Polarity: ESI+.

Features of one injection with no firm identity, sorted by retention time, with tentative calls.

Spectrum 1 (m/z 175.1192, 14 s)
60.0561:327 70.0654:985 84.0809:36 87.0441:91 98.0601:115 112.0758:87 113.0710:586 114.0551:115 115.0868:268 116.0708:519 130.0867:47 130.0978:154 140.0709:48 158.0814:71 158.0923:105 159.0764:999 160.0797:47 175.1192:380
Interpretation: C6H14N4O2, seen as [M+H]+; assigned to Arginine, NC(N)=NCCCC(N)C(=O)O. Class: Carboxylic acids and derivatives.
Peak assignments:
- 70.0654: C4H8N+
- 87.0441: C4H7O2+ (loss of C2H8N4)
- 98.0601: C5H8NO+ (loss of CH7N3O)
- 113.0710: C5H9N2O+ (loss of CH6N2O)
- 114.0551: C5H8NO2+ (loss of CH7N3)
- 115.0868: C5H11N2O+ (loss of CH4N2O)
- 116.0708: C5H10NO2+ (loss of CH5N3)
- 130.0978: C5H12N3O+ (loss of CH3NO)
- 158.0923: C6H12N3O2+ (loss of NH3)
- 175.1192: C6H15N4O2+ precursor
Chance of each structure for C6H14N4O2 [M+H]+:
- Arginine, NC(N)=NCCCC(N)C(=O)O 91%
- something else 9%

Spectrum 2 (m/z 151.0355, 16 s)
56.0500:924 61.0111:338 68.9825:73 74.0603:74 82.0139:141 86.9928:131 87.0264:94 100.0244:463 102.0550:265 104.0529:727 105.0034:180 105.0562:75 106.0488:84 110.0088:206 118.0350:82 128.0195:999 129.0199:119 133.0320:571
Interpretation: Probably not a sample metabolite as such: magnesium adduct ion, MgC5H7N2O2+. A better scan would help confirm this.

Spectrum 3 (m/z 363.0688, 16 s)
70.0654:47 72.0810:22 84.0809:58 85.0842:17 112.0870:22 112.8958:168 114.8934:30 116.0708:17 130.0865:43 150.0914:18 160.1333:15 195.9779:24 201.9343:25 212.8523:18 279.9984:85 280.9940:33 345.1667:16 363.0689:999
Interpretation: Low-mass fragments fit 160.1333 C8H18NO2+, 150.0914 C9H12NO+, 130.0865 C6H12NO2+, 116.0708 C5H10NO2+, 112.0870 C5H10N3+, 84.0809 C5H10N+, 72.0810 C4H10N+, 70.0654 C4H8N+. Often a marker: 84.0809 (lysine or pipecolate immonium), 70.0654 (proline immonium); isomers are possible. No formula scored well. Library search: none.

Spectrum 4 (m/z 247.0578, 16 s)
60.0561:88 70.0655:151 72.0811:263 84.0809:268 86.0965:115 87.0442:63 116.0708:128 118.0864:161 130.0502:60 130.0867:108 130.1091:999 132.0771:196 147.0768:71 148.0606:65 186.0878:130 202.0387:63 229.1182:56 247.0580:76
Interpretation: Low-mass fragments fit 148.0606 C5H10NO4+, 130.0867 C6H12NO2+, 130.0502 C5H8NO3+, 118.0864 C5H12NO2+, 116.0708 C5H10NO2+, 87.0442 C4H7O2+, 86.0965 C5H12N+, 84.0809 C5H10N+, 72.0811 C4H10N+, 70.0655 C4H8N+. Often a marker: 84.0809 (lysine or pipecolate immonium), 70.0655 (proline immonium); isomers are possible. No formula scored well. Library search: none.

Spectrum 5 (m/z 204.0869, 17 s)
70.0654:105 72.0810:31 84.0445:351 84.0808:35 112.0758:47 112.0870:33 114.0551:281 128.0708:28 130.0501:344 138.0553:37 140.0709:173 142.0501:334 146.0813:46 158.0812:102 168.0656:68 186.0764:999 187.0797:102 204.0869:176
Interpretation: Likely formula C8H13NO5 ([M+H]+, ion C8H14NO5+). Class: Carboxylic acids and derivatives.
Peak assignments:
- 70.0654: C4H8N+
- 84.0445: C4H6NO+
- 112.0758: C6H10NO+ (loss of C2H4O4)
- 114.0551: C5H8NO2+ (loss of C3H6O3)
- 130.0501: C5H8NO3+ (loss of C3H6O2)
- 140.0709: C7H10NO2+ (loss of CH2O2 + H2O)
- 142.0501: C6H8NO3+ (loss of C2H6O2)
- 146.0813: C6H12NO3+ (loss of C2H2O2)
- 158.0812: C7H12NO3+ (loss of CH2O2)
- 168.0656: C8H10NO3+ (loss of 2 H2O)
- 186.0764: C8H12NO4+ (loss of H2O)
- 204.0869: C8H14NO5+ precursor

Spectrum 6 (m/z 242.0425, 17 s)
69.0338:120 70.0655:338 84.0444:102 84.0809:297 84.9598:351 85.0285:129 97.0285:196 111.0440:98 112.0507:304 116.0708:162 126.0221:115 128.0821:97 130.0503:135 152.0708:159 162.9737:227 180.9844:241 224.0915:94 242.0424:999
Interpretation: Likely formula C8H13NO5 ([M+K]+, ion C8H13KNO5+). This ion alone may not settle the call.
Peak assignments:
- 69.0338: C4H5O+
- 70.0655: C4H8N+
- 84.0444: C4H6NO+
- 84.0809: C5H10N+
- 85.0285: C4H5O2+
- 97.0285: C5H5O2+
- 111.0440: C6H7O2+
- 116.0708: C5H10NO2+
- 130.0503: C5H8NO3+
- 152.0708: C8H10NO2+ (loss of H3KO3)
- 242.0424: C8H13KNO5+ precursor

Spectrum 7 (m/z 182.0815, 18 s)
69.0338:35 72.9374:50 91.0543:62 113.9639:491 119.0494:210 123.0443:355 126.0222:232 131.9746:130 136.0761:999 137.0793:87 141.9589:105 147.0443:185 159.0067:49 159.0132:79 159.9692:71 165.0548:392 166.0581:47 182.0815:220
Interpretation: Precursor loses NH3 to 165.0548, H2O + NH3 to 147.0443, CH2O2 to 136.0761. Low-mass fragments fit 136.0761 C8H10NO+, 123.0443 C7H7O2+, 91.0543 C7H7+. Often a marker: 136.0761 (tyrosine immonium); isomers are possible. No formula scored well. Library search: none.

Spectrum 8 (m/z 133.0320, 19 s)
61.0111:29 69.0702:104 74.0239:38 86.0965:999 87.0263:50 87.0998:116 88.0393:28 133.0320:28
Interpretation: Low-mass fragments fit 69.0702 C5H9+. No formula scored well. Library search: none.

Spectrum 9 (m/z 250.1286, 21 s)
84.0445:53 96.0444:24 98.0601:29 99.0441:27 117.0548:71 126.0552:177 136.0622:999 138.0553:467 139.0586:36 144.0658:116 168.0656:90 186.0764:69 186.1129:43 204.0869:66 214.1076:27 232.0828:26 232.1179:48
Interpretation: Likely formula C10H19NO6 ([M+H]+, ion C10H20NO6+). Much of the strong signal is not assigned to this ion.

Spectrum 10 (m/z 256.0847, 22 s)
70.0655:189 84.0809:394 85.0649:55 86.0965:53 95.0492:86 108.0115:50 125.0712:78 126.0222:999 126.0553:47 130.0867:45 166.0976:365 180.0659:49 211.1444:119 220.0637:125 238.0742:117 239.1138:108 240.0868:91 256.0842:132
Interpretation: [M+H]+ of C8H17NO6S; best candidate, uncertain: CC(C)(CO)C(O)C(=O)NCCS(=O)(=O)O. Class: Fatty Acyls.
Peak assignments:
- 70.0655: C4H8N+
- 84.0809: C5H10N+
- 85.0649: C5H9O+
- 86.0965: C5H12N+
- 95.0492: C6H7O+
- 108.0115: C2H6NO2S+
- 126.0222: C2H8NO3S+
- 126.0553: C6H8NO2+
- 130.0867: C6H12NO2+
- 220.0637: C8H14NO4S+ (loss of 2 H2O)
- 238.0742: C8H16NO5S+ (loss of H2O)
- 256.0842: C8H18NO6S+ precursor
Chance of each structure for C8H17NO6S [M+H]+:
- CC(C)(CO)C(O)C(=O)NCCS(=O)(=O)O 53%
- something else 47%

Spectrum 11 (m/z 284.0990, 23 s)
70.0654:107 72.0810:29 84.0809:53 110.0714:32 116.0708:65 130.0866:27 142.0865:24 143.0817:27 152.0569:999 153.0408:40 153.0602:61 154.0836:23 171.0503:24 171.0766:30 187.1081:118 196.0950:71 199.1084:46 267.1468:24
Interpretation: [M+H]+ of C10H13N5O5; best candidate, uncertain: Guanosine, Nc1nc2c(ncn2C2OC(CO)C(O)C2O)c(=O)[nH]1. Class: Purine nucleosides.
Peak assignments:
- 70.0654: C4H8N+
- 84.0809: C5H10N+
- 116.0708: C5H10NO2+
- 152.0569: C5H6N5O+
- 153.0408: C5H5N4O2+
Chance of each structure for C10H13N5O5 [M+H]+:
- Guanosine, Nc1nc2c(ncn2C2OC(CO)C(O)C2O)c(=O)[nH]1 64%
- something else 36%

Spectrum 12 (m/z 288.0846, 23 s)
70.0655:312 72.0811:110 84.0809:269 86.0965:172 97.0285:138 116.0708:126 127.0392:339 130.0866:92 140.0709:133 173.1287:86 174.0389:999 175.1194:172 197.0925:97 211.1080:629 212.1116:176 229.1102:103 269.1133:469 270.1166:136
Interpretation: Ion formula probably C13H15NNaO5+. This ion alone may not settle the call.

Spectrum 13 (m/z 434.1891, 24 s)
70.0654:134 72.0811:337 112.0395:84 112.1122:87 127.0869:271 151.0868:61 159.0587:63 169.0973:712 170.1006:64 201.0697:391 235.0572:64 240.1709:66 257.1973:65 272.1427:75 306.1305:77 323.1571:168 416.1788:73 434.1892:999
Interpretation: Likely formula C17H31N5O4S2 ([M+H]+, ion C17H32N5O4S2+). Class: Carboxylic acids and derivatives.
Peak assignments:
- 70.0654: C4H8N+
- 72.0811: C4H10N+
- 112.0395: C5H6NO2+
- 112.1122: C7H14N+
- 127.0869: C6H11N2O+
- 151.0868: C8H11N2O+
- 159.0587: C6H11N2OS+
- 169.0973: C8H13N2O2+
- 240.1709: C12H22N3O2+
- 257.1973: C12H25N4O2+
- 272.1427: C12H22N3O2S+
- 306.1305: C12H24N3O2S2+
- 323.1571: C12H27N4O2S2+
- 416.1788: C17H30N5O3S2+ (loss of H2O)
- 434.1892: C17H32N5O4S2+ precursor

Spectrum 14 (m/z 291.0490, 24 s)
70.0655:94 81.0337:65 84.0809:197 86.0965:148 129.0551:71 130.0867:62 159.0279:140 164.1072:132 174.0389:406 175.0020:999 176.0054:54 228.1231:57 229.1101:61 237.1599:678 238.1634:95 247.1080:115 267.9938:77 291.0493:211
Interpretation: Low-mass fragments fit 130.0867 C6H12NO2+, 129.0551 C6H9O3+, 86.0965 C5H12N+, 84.0809 C5H10N+, 81.0337 C5H5O+, 70.0655 C4H8N+. Often a marker: 84.0809 (lysine or pipecolate immonium); isomers are possible. No formula scored well. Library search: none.

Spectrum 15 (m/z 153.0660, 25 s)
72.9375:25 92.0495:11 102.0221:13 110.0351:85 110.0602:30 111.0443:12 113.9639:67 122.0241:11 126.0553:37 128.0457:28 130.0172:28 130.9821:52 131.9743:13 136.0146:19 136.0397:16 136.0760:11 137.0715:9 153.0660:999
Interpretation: Likely formula C7H8N2O2 ([M+H]+, ion C7H9N2O2+).
